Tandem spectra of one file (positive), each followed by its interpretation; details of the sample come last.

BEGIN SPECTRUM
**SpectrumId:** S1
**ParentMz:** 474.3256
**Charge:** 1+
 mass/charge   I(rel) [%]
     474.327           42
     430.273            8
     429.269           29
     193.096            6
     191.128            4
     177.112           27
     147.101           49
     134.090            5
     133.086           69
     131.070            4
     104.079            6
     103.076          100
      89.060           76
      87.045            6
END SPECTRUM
Ion C21H48NO10+, likely [M+NH4]+ of C21H44O10; structure open. Likely class: Organooxygen compounds. This scan alone may not settle the call. (p = 0.91). Observed at 153 s.
Peak formulas, by exact mass: 474.327: C21H48NO10+ precursor; 429.269: C19H41O10+ loss of C2H7N; 177.112: C8H17O4+; 147.101: C7H15O3+; 131.070: C6H11O3+; 103.076: C5H11O2+; 89.060: C4H9O2+; 87.045: C4H7O2+

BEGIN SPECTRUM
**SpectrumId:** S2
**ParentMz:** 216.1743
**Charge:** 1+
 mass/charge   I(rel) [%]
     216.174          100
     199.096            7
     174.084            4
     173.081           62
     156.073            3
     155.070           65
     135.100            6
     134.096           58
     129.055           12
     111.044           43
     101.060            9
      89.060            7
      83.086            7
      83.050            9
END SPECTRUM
By mass alone: 83.086 C6H11+. Observed at 153 s.

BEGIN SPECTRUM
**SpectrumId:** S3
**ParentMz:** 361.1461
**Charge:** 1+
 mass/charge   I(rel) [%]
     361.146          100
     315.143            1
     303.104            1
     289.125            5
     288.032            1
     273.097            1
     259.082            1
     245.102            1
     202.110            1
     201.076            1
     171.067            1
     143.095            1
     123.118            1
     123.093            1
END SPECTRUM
Ion C14H26NaO9+, likely [M+Na]+ of C14H26O9; structure open. (p = 0.75). Observed at 155 s.
Candidates for C14H26O9 [M+Na]+, with the chance of each: O=C(O)CCOCCOCCOCCOCCOCCC(=O)O 46%; COC(=O)COCCOCCOCCOCCOCC(=O)OC 3%; none of these 51%
Peak formulas, by exact mass: 361.146: C14H26NaO9+ precursor; 315.143: C13H24NaO7+ loss of CH2O2; 303.104: C11H20NaO8+ loss of C3H6O; 289.125: C11H22NaO7+ loss of C3H4O2; 259.082: C11H15O7+ loss of C3H11NaO2; 201.076: C9H13O5+ loss of C5H13NaO4; 171.067: C8H11O4+ loss of C6H15NaO5; 123.118: C9H15+

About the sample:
Organism: Homo sapiens
MS platform: Q Exactive
Study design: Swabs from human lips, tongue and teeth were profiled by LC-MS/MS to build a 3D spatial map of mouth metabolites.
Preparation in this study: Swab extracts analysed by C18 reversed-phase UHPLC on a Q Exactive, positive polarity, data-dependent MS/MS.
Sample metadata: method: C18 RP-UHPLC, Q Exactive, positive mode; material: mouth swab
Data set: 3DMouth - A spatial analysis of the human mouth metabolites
